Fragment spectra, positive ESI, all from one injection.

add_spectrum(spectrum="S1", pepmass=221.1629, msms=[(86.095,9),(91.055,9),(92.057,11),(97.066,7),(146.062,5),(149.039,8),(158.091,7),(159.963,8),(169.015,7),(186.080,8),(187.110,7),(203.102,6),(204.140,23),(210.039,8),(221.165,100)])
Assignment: Composition C13H21N2O+; not identified further. A better scan would help confirm this. tR 1.7 min.

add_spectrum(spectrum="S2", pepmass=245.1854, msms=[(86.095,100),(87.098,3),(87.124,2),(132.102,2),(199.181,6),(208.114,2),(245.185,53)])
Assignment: C12H25N2O3+; most likely C12H24N2O3 as [M+H]+. No structure assigned. Likely class: Carboxylic acids and derivatives. A better scan would help confirm this. tR 1.7 min.
Assigned peaks: m/z 86.095 C5H12N+ | m/z 199.181 C11H23N2O+ (CH2O2 lost) | m/z 245.185 C12H25N2O3+ (precursor)
Possible structures for C12H24N2O3 [M+H]+ (probability): Leucylleucine, CC(C)CC(N)C(=O)NC(CC(C)C)C(=O)O: 0.20 | H-Leu-Ile-OH, CCC(C)C(NC(=O)C(N)CC(C)C)C(=O)O: 0.09 | something else: 0.71

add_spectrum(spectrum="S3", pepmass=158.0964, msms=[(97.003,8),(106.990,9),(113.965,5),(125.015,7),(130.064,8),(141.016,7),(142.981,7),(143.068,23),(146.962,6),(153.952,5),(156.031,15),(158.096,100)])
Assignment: Tentative composition C11H12N+. A better scan would help confirm this. tR 1.8 min.

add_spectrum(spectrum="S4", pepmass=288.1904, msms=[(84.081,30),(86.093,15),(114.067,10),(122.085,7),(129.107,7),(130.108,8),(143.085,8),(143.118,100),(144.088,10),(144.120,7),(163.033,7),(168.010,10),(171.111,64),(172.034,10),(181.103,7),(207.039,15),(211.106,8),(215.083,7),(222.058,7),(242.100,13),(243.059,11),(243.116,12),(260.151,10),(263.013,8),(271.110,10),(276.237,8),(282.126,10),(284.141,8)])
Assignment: Tentative composition C13H26N3O4+. A better scan would help confirm this. tR 2.0 min.
Assigned peaks: m/z 84.081 C5H10N+ | m/z 143.085 C11H11+ | m/z 143.118 C7H15N2O+ | m/z 171.111 C8H15N2O2+ | m/z 211.106 C10H15N2O3+ (C3H11NO lost)
Possible structures for C13H25N3O4 [M+H]+ (probability): Gly-Ile-Val, CCC(C)C(NC(=O)CN)C(=O)NC(C(=O)O)C(C)C: 0.12 | Gly-Val-Ile, CCC(C)C(NC(=O)C(NC(=O)CN)C(C)C)C(=O)O: 0.08 | Gly-Val-Leu, CC(C)CC(NC(=O)C(NC(=O)CN)C(C)C)C(=O)O: 0.04 | something else: 0.76

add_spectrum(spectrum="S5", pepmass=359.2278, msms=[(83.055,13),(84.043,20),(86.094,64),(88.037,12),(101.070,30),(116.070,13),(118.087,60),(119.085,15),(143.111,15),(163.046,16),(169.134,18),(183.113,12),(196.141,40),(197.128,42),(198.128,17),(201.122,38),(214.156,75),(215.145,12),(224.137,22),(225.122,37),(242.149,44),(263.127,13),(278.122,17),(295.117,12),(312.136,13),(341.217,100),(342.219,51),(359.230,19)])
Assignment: Tentative composition C16H31N4O5+. tR 2.2 min.
Assigned peaks: m/z 84.043 C4H6NO+ | m/z 101.070 C4H9N2O+ | m/z 116.070 C5H10NO2+ | m/z 118.087 C5H12NO2+ | m/z 119.085 C9H11+ | m/z 183.113 C9H15N2O2+ | m/z 197.128 C10H17N2O2+ | m/z 201.122 C9H17N2O3+ | m/z 214.156 C15H20N+ | m/z 224.137 C11H18N3O2+ | m/z 225.122 C11H17N2O3+ | m/z 242.149 C11H20N3O3+ | m/z 341.217 C16H29N4O4+ (H2O lost) | m/z 359.230 C16H31N4O5+ (precursor)

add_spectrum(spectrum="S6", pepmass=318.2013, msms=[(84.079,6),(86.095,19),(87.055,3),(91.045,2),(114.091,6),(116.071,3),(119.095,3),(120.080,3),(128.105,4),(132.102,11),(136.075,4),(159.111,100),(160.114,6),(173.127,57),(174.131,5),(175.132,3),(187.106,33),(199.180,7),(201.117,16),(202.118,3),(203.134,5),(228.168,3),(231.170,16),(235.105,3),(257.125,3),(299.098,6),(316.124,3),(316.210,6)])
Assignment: C14H28N3O5+; most likely C14H27N3O5 as [M+H]+. No structure assigned. Likely class: Carboxylic acids and derivatives. tR 2.2 min.
Assigned peaks: m/z 84.079 C5H10N+ | m/z 86.095 C5H12N+ | m/z 114.091 C6H12NO+ | m/z 128.105 C7H14NO+ | m/z 159.111 C7H15N2O2+ | m/z 173.127 C8H17N2O2+ | m/z 187.106 C8H15N2O3+ | m/z 199.180 C11H23N2O+ | m/z 231.170 C11H23N2O3+ (C3H5NO2 lost)
Possible structures for C14H27N3O5 [M+H]+ (probability): Ser-Val-Leu, CC(C)CC(NC(=O)C(NC(=O)C(N)CO)C(C)C)C(=O)O: 0.25 | Ser-Val-Ile, CCC(C)C(NC(=O)C(NC(=O)C(N)CO)C(C)C)C(=O)O: 0.12 | something else: 0.63

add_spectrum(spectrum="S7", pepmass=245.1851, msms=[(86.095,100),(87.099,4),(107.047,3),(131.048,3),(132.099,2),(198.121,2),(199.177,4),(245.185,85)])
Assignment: [M+H]+ of C12H24N2O3; a weak lead is H-Leu-Ile-OH, CCC(C)C(NC(=O)C(N)CC(C)C)C(=O)O or something close to it. Likely class: Carboxylic acids and derivatives. tR 2.2 min.
Assigned peaks: m/z 86.095 C5H12N+ | m/z 245.185 C12H25N2O3+ (precursor)
Possible structures for C12H24N2O3 [M+H]+ (probability): Isoleucylisoleucine, CCC(C)C(N)C(=O)NC(C(=O)O)C(C)CC: 0.06 | Leucylleucine, CC(C)CC(N)C(=O)NC(CC(C)C)C(=O)O: 0.05 | H-Leu-Ile-OH, CCC(C)C(NC(=O)C(N)CC(C)C)C(=O)O: 0.05 | H-Ile-Leu-OH, CCC(C)C(N)C(=O)NC(CC(C)C)C(=O)O: 0.04 | something else: 0.80

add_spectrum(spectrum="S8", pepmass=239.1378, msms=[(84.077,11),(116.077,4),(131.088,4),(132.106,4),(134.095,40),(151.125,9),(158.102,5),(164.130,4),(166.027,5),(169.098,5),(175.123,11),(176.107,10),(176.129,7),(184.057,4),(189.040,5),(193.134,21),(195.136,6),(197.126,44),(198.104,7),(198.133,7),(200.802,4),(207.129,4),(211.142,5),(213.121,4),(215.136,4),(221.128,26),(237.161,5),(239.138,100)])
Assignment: C12H19N2O3+; most likely C12H18N2O3 as [M+H]+. No structure assigned. Likely class: Carboxylic acids and derivatives. tR 2.3 min.
Assigned peaks: m/z 134.095 C9H12N+ | m/z 175.123 C11H15N2+ (CH2O2 + H2O lost) | m/z 176.107 C11H14NO+ (CH5NO2 lost) | m/z 197.126 C10H17N2O2+ (C2H2O lost) | m/z 211.142 C11H19N2O2+ (CO lost) | m/z 213.121 C10H17N2O3+ (C2H2 lost) | m/z 221.128 C12H17N2O2+ (H2O lost) | m/z 239.138 C12H19N2O3+ (precursor)
Possible structures for C12H18N2O3 [M+H]+ (probability): CC(=O)NC(CCCCn1cccc1)C(=O)O (in silico): 0.11 | something else: 0.89

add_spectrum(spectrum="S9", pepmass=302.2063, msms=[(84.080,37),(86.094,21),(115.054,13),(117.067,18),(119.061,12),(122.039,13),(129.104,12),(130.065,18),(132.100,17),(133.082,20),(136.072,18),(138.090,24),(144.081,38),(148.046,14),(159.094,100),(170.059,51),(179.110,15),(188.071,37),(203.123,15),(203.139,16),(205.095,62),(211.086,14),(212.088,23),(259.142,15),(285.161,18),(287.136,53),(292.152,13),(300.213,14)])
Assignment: Tentative composition C14H28N3O4+. A better scan would help confirm this. Some main peaks are unassigned, so the spectrum may be mixed. tR 2.3 min.

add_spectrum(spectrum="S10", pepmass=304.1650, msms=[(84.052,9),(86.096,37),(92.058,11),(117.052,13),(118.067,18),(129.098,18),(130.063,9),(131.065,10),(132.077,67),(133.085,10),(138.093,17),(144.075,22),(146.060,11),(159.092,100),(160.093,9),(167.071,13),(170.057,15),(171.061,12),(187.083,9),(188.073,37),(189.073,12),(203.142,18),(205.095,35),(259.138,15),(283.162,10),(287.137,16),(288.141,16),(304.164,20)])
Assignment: [M+H]+ of C16H21N3O3; a weak lead is tryptophylvaline, CC(C)C(NC(=O)C(N)Cc1c[nH]c2ccccc12)C(=O)O or something close to it. Likely class: Carboxylic acids and derivatives. tR 2.3 min.
Assigned peaks: m/z 86.096 C5H12N+ | m/z 130.063 C9H8N+ | m/z 144.075 C5H10N3O2+ | m/z 146.060 C9H8NO+ | m/z 159.092 C10H11N2+ | m/z 203.142 C14H19O+ | m/z 205.095 C11H13N2O2+ (C5H9NO lost) | m/z 287.137 C16H19N2O3+ (NH3 lost) | m/z 304.164 C16H22N3O3+ (precursor)
Possible structures for C16H21N3O3 [M+H]+ (probability): tryptophylvaline, CC(C)C(NC(=O)C(N)Cc1c[nH]c2ccccc12)C(=O)O: 0.51 | Val-trp, CC(C)C(N)C(=O)NC(Cc1c[nH]c2ccccc12)C(=O)O: 0.11 | something else: 0.38

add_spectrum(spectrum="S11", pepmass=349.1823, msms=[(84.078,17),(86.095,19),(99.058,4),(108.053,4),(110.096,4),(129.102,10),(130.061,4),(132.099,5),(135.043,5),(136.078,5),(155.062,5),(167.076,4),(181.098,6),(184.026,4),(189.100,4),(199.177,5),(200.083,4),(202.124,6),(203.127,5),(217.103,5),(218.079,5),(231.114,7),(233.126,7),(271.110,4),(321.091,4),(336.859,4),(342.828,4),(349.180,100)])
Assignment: By mass alone: 110.096 C7H12N+, 86.095 C5H12N+. Often a marker: 86.095 (leucine or isoleucine immonium); isomers are possible. tR 2.3 min.

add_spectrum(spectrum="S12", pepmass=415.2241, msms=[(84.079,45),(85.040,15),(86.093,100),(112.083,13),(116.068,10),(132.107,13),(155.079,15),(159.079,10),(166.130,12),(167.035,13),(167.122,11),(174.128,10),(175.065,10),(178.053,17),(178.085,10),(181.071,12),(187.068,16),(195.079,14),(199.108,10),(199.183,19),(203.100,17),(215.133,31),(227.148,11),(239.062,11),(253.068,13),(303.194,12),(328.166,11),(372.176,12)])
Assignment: By mass alone: 85.040 C3H5N2O+, 84.079 C5H10N+. Often a marker: 84.079 (lysine or pipecolate immonium); isomers are possible. tR 2.3 min.

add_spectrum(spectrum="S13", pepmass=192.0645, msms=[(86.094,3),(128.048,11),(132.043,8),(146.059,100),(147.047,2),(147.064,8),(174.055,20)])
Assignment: [M+H]+ of C10H9NO3, probably (2-oxo-2,3-dihydro-1H-indol-3-yl)acetic acid, O=C(O)CC1C(O)=Nc2ccccc21. Likely class: Indoles and derivatives. tR 2.3 min.
Assigned peaks: m/z 128.048 C9H6N+ (CH2O2 + H2O lost) | m/z 132.043 C8H6NO+ (C2H4O2 lost) | m/z 146.059 C9H8NO+ (CH2O2 lost) | m/z 174.055 C10H8NO2+ (H2O lost)
Possible structures for C10H9NO3 [M+H]+ (probability): (2-oxo-2,3-dihydro-1H-indol-3-yl)acetic acid, O=C(O)CC1C(O)=Nc2ccccc21: 0.78 | 4-hydroxy-1,2-dihydroquinoline-2-carboxylic acid, O=C(O)C1C=C(O)c2ccccc2N1: 0.03 | something else: 0.19

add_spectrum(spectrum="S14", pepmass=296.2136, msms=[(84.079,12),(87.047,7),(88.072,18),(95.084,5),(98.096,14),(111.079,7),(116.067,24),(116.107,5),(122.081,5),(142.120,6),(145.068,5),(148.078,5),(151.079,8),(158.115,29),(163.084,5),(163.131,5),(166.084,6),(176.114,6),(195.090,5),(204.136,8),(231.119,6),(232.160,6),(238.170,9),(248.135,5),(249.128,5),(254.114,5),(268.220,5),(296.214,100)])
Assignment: By mass alone: 163.131 C8H19O3+, 98.096 C6H12N+, 84.079 C5H10N+. Often a marker: 84.079 (lysine or pipecolate immonium); isomers are possible. tR 2.4 min.

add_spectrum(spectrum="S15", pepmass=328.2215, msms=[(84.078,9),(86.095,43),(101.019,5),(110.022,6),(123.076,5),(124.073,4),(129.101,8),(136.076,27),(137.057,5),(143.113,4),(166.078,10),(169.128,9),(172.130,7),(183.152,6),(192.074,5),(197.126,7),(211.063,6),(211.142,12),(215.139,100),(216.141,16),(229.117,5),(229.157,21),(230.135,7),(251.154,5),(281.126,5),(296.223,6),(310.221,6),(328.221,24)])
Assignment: C16H30N3O4+; most likely C16H29N3O4 as [M+H]+. No structure assigned. Likely class: Carboxylic acids and derivatives. tR 2.4 min.
Assigned peaks: m/z 86.095 C5H12N+ | m/z 110.022 C5H4NO2+ | m/z 123.076 C3H11N2O3+ | m/z 129.101 C6H13N2O+ | m/z 136.076 C8H10NO+ | m/z 197.126 C10H17N2O2+ | m/z 211.142 C11H19N2O2+ | m/z 215.139 C10H19N2O3+ | m/z 229.117 C10H17N2O4+ (C6H13N lost) | m/z 328.221 C16H30N3O4+ (precursor)
Possible structures for C16H29N3O4 [M+H]+ (probability): Ile-Pro-Val, CCC(C)C(N)C(=O)N1CCCC1C(=O)NC(C(=O)O)C(C)C: 0.24 | Leu-Pro-Val, CC(C)CC(N)C(=O)N1CCCC1C(=O)NC(C(=O)O)C(C)C: 0.05 | something else: 0.71

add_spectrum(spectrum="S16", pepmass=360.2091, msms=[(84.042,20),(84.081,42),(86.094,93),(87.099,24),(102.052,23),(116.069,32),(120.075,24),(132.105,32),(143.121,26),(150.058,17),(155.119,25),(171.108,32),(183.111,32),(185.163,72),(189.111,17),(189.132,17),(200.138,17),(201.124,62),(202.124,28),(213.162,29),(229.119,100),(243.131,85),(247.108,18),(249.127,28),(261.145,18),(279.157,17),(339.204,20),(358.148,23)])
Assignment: Tentative composition C16H30N3O6+. A better scan would help confirm this. tR 2.4 min.

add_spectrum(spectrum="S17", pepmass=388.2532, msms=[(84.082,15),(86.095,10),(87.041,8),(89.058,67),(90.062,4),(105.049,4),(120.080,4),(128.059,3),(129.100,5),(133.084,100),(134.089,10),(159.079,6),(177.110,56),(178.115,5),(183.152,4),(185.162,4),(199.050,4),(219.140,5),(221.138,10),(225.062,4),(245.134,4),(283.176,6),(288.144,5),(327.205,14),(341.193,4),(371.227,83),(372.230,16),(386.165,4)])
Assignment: [M+NH4]+ of C16H34O9, probably Octaethylene glycol, OCCOCCOCCOCCOCCOCCOCCOCCO. Likely class: Organooxygen compounds. tR 2.4 min.
Assigned peaks: m/z 89.058 C4H9O2+ | m/z 133.084 C6H13O3+ | m/z 159.079 C11H11O+ | m/z 177.110 C8H17O4+ | m/z 371.227 C16H35O9+ (NH3 lost)
Possible structures for C16H34O9 [M+NH4]+ (probability): Octaethylene glycol, OCCOCCOCCOCCOCCOCCOCCOCCO: 0.87 | something else: 0.13

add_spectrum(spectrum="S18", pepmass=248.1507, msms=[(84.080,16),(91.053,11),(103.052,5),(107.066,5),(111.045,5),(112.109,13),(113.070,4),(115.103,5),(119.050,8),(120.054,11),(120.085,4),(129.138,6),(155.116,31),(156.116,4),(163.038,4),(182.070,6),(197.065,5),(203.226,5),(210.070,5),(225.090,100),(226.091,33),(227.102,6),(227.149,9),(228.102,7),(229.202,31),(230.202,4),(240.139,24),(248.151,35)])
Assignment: Tentative composition C11H22NO5+. A better scan would help confirm this. Some main peaks are unassigned, so the spectrum may be mixed. tR 2.4 min.

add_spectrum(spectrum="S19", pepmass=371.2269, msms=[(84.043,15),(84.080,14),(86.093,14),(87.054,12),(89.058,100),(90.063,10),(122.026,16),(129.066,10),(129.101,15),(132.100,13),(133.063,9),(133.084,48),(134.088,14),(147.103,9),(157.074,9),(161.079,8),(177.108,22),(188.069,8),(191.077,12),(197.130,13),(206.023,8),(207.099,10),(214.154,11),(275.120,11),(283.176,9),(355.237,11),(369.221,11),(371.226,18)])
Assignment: By mass alone: 89.058 C4H9O2+, 87.054 C3H7N2O+, 84.080 C5H10N+. Often a marker: 89.058 (polyethylene glycol unit); isomers are possible. tR 2.4 min.

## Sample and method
Sample origin: Homo sapiens
Mass spectrometer: maXis
Method: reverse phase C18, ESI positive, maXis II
Extract: methanol-water (1:1)
Material: feces
Clinical group: healthy
Dataset: twin study
